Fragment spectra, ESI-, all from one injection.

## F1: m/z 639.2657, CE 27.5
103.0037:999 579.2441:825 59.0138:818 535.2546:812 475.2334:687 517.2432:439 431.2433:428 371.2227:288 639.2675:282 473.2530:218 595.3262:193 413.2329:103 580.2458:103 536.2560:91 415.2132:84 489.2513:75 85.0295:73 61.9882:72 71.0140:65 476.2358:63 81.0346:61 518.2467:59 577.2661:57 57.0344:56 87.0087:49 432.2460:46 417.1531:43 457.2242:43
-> Composition C31H43O14-; not identified further.

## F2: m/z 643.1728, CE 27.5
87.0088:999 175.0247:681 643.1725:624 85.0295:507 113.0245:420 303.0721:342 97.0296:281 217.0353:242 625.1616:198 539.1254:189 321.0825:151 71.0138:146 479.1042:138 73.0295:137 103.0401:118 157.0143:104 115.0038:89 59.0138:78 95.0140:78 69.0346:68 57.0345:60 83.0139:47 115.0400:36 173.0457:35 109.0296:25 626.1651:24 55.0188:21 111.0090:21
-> Tentatively CC1OC(O)C(OC2OC(C(=O)O)C(OC3OC(C)C(O)C(O)C3OC3OC(C(=O)O)=CC(O)C3O)C(O)C2O)C(O)C1O or a related isomer (C24H36O20, [M-H]-). Confidence 0.52.
Candidates for C24H36O20 [M-H]-, with the chance of each: CC1OC(O)C(OC2OC(C(=O)O)C(OC3OC(C)C(O)C(O)C3OC3OC(C(=O)O)=CC(O)C3O)C(O)C2O)C(O)C1O: 34%; other: 66%
Assigned peaks: 643.1725 = precursor; 539.1254 = C20H27O17-; 479.1042 = C18H23O15-; 321.0825 = C12H17O10-; 303.0721 = C12H15O9-; 217.0353 = C8H9O7-; 175.0247 = C6H7O6-; 157.0143 = C6H5O5-; 115.0038 = C4H3O4-; 113.0245 = C5H5O3-; 103.0401 = C4H7O3-; 97.0296 = C5H5O2-; 95.0140 = C5H3O2-; 87.0088 = C3H3O3-; 85.0295 = C4H5O2-; 83.0139 = C4H3O2-; 73.0295 = C3H5O2-; 71.0138 = C3H3O2-; 69.0346 = C4H5O-; 59.0138 = C2H3O2-; 57.0345 = C3H5O-

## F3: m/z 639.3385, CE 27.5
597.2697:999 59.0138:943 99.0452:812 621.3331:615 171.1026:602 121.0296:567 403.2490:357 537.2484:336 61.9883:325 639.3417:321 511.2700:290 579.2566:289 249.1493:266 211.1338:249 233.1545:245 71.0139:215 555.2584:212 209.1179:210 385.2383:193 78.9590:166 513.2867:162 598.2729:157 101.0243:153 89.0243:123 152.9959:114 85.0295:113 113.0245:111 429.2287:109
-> Tentative composition C33H51O12-. Confidence 0.84.
Assigned peaks: 639.3417 = precursor; 513.2867 = C30H41O7-; 511.2700 = C30H39O7-; 429.2287 = C25H33O6-; 403.2490 = C24H35O5-; 385.2383 = C24H33O4-; 233.1545 = C15H21O2-; 211.1338 = C12H19O3-; 171.1026 = C9H15O3-; 121.0296 = C7H5O2-; 113.0245 = C5H5O3-; 101.0243 = C4H5O3-; 99.0452 = C5H7O2-; 89.0243 = C3H5O3-; 85.0295 = C4H5O2-; 71.0139 = C3H3O2-; 59.0138 = C2H3O2-

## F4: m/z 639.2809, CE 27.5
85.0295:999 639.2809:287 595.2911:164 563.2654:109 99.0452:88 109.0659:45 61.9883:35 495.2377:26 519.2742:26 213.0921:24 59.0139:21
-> Tentative composition C35H43O11-. Confidence 0.81.
Candidates for C34H42O9 [M+HCOO]-, with the chance of each: C=C(C)C(=O)OC1C=CC(=O)C2(C)C3CCC4(C)C(C(C)C5CC(C)=C(C)C(=O)O5)=CC(OC(C)=O)C4(O)C3CC3OC132: 17%; CC=CC(=O)OC1C=CC(=O)C2(C)C3CCC4(C)C(C(C)C5CC(C)=C(C)C(=O)O5)=CC(OC(C)=O)C4(O)C3CC3OC132: 13%; other: 70%
Assigned peaks: 639.2809 = precursor; 595.2911 = C34H43O9- (CO2 lost); 563.2654 = C33H39O8- (C2H4O3 lost); 109.0659 = C7H9O-; 99.0452 = C5H7O2-; 85.0295 = C4H5O2-

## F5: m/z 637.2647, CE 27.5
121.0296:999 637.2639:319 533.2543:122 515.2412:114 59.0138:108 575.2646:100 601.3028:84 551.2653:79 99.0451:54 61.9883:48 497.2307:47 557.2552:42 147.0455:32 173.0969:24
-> Likely formula C35H42O11 ([M-H]-, ion C35H41O11-). Confidence 0.84.
Assigned peaks: 637.2639 = precursor; 557.2552 = C34H37O7- (CH4O4 lost); 551.2653 = C32H39O8- (C3H2O3 lost); 533.2543 = C32H37O7-; 121.0296 = C7H5O2-; 99.0451 = C5H7O2-; 59.0138 = C2H3O2-

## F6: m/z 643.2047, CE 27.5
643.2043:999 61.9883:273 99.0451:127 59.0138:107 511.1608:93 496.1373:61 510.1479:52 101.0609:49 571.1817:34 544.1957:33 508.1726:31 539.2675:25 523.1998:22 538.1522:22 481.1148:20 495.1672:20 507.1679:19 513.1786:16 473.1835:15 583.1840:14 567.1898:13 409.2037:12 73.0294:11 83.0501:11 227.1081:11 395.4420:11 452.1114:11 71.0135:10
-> Fragments with one fitting formula: 101.0609 C5H9O2-, 99.0451 C5H7O2-, 59.0138 C2H3O2-. Ranked ion formulas (unconfirmed): C33H31N4O10- (score 0.11, explains 87%). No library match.

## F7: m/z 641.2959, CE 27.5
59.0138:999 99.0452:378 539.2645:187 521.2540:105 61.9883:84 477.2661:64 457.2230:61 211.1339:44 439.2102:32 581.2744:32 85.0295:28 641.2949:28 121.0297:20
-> Tentative composition C35H45O11-. Confidence 0.80.
Assigned peaks: 641.2949 = precursor; 477.2661 = C30H37O5-; 457.2230 = C26H33O7-; 211.1339 = C12H19O3-; 99.0452 = C5H7O2-; 59.0138 = C2H3O2-

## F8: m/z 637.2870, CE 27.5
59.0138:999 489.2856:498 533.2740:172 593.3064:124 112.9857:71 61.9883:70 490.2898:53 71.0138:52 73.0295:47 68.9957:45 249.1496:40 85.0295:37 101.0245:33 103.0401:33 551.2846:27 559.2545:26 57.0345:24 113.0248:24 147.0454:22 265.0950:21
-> Tentative composition C32H45O13-. Confidence 0.79.
Assigned peaks: 489.2856 = C28H41O7-; 249.1496 = C15H21O3-; 73.0295 = C3H5O2-; 71.0138 = C3H3O2-; 59.0138 = C2H3O2-

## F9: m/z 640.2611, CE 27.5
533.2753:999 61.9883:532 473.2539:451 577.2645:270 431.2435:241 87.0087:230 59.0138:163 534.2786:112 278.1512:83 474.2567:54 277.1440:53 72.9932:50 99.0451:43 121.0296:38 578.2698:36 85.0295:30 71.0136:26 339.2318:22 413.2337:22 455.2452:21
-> Fragments with one fitting formula: 87.0087 C3H3O3-, 59.0138 C2H3O2-. No confident formula. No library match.

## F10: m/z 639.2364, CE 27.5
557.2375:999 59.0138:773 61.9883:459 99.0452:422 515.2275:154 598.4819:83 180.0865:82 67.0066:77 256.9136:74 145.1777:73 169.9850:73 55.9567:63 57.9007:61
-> Fragments with one fitting formula: 99.0452 C5H7O2-, 59.0138 C2H3O2-. No confident formula. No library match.

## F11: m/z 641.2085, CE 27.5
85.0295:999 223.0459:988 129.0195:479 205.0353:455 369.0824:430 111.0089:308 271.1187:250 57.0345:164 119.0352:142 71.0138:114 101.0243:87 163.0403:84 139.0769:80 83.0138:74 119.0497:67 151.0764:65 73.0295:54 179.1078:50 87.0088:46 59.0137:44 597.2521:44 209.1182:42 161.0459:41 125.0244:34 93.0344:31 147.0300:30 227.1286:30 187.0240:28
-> Tentative composition C29H37O16-. Confidence 0.86.
Assigned peaks: 271.1187 = C13H19O6-; 223.0459 = C7H11O8-; 209.1182 = C12H17O3-; 205.0353 = C7H9O7-; 179.1078 = C11H15O2-; 163.0403 = C9H7O3-; 161.0459 = C6H9O5-; 151.0764 = C9H11O2-; 139.0769 = C8H11O2-; 129.0195 = C5H5O4-; 119.0497 = C8H7O-; 119.0352 = C4H7O4-; 111.0089 = C5H3O3-; 101.0243 = C4H5O3-; 87.0088 = C3H3O3-; 85.0295 = C4H5O2-; 83.0138 = C4H3O2-; 73.0295 = C3H5O2-; 71.0138 = C3H3O2-; 59.0137 = C2H3O2-; 57.0345 = C3H5O-

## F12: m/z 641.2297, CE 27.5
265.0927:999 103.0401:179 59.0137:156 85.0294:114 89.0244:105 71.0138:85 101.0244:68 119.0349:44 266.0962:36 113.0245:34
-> Tentative composition C26H41O18-. Confidence 0.51.
Assigned peaks: 265.0927 = C10H17O8-; 119.0349 = C4H7O4-; 103.0401 = C4H7O3-; 101.0244 = C4H5O3-; 89.0244 = C3H5O3-; 85.0294 = C4H5O2-; 71.0138 = C3H3O2-; 59.0137 = C2H3O2-

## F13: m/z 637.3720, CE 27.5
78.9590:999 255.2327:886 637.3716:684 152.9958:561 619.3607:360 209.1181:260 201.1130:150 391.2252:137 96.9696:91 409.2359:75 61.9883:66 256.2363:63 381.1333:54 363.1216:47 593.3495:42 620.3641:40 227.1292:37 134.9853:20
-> Tentatively the lipid PA 28:1;O3 (C31H59O11P, [M-H]-). Confidence 0.76.
Assigned peaks: 637.3716 = precursor; 593.3495 = C29H54O10P- (C2H4O lost); 409.2359 = C19H38O7P-; 381.1333 = C15H26O9P-; 363.1216 = C15H24O8P-; 255.2327 = C16H31O2-; 209.1181 = C12H17O3-; 201.1130 = C10H17O4-; 152.9958 = C3H6O5P-; 96.9696 = H2O4P-; 78.9590 = O3P-

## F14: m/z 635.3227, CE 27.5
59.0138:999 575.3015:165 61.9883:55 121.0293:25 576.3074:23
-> Mass differences fit C2H4O2 to 575.3015. Fragments with one fitting formula: 59.0138 C2H3O2-. No confident formula. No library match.

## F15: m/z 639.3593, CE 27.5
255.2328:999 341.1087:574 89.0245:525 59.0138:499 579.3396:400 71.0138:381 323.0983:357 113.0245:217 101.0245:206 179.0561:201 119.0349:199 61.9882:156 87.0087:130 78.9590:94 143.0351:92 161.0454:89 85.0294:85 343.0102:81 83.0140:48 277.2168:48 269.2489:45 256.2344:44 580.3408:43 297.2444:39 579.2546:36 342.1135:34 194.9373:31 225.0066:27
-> Tentative composition C30H55O14-. Confidence 0.80.
Assigned peaks: 579.3396 = C28H51O12- (C2H4O2 lost); 341.1087 = C12H21O11-; 323.0983 = C12H19O10-; 269.2489 = C17H33O2-; 255.2328 = C16H31O2-; 179.0561 = C6H11O6-; 161.0454 = C6H9O5-; 143.0351 = C6H7O4-; 119.0349 = C4H7O4-; 113.0245 = C5H5O3-; 101.0245 = C4H5O3-; 89.0245 = C3H5O3-; 87.0087 = C3H3O3-; 85.0294 = C4H5O2-; 83.0140 = C4H3O2-; 71.0138 = C3H3O2-; 59.0138 = C2H3O2-

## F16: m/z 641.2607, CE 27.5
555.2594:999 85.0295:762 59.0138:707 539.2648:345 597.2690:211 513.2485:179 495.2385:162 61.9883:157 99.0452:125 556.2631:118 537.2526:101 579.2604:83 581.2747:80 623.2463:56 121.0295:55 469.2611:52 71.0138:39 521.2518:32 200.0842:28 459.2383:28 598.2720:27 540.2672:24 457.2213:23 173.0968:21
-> Composition C34H41O12-; not identified further. Confidence 0.98.
Assigned peaks: 579.2604 = C33H39O9- (CH2O3 lost); 539.2648 = C31H39O8-; 537.2526 = C31H37O8-; 469.2611 = C28H37O6-; 121.0295 = C7H5O2-; 99.0452 = C5H7O2-; 85.0295 = C4H5O2-; 59.0138 = C2H3O2-

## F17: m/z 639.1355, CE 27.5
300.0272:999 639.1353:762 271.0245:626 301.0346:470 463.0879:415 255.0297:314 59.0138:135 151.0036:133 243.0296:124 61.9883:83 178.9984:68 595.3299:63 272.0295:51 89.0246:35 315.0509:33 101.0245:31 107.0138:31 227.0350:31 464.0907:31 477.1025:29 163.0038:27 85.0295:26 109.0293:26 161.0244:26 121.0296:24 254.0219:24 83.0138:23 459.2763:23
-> Composition C31H27O15-; not identified further.

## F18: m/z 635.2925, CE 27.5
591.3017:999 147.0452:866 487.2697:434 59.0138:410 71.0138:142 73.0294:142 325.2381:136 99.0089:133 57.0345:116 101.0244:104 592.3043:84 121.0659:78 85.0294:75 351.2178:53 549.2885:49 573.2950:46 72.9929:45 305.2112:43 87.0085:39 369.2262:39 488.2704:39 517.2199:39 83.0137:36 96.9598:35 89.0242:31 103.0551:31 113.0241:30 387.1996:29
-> Tentative composition C29H47O15-. Confidence 0.60.
Assigned peaks: 573.2950 = C28H45O12- (CH2O3 lost); 351.2178 = C20H31O5-; 147.0452 = C9H7O2-; 121.0659 = C8H9O-; 101.0244 = C4H5O3-; 99.0089 = C4H3O3-; 85.0294 = C4H5O2-; 73.0294 = C3H5O2-; 72.9929 = C2HO3-; 71.0138 = C3H3O2-; 59.0138 = C2H3O2-; 57.0345 = C3H5O-

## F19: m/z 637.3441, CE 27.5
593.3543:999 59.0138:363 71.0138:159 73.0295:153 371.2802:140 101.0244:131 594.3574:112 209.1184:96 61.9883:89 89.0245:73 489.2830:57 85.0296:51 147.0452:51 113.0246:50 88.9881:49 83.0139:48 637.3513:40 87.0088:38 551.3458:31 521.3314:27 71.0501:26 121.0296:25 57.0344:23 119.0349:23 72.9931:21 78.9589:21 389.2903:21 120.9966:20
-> Tentative composition C30H53O14-. Confidence 0.62.
Assigned peaks: 637.3513 = precursor; 593.3543 = C29H53O12- (CO2 lost); 371.2802 = C21H39O5-; 209.1184 = C12H17O3-; 147.0452 = C9H7O2-; 113.0246 = C5H5O3-; 101.0244 = C4H5O3-; 89.0245 = C3H5O3-; 88.9881 = C2HO4-; 85.0296 = C4H5O2-; 83.0139 = C4H3O2-; 73.0295 = C3H5O2-; 71.0138 = C3H3O2-; 59.0138 = C2H3O2-

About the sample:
Species named by the depositors: Melia azedarach
Acquired on: Q Exactive
Title: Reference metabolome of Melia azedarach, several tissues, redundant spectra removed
